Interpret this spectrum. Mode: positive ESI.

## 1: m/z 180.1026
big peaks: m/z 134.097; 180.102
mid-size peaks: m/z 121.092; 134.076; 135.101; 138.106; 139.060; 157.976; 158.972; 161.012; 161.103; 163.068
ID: Ion formula C10H14NO2+; adduct and structure open. This scan alone may not settle the call. Retention time: 3.4 min.

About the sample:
Source: Homo sapiens
Mass spectrometer: maXis
Material: skin swab, chest
Clinical group: healthy
Method: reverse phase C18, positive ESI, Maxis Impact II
Time: Week 10
Dataset: Lululemon clothes study
Tags: clothes, beauty
MassIVE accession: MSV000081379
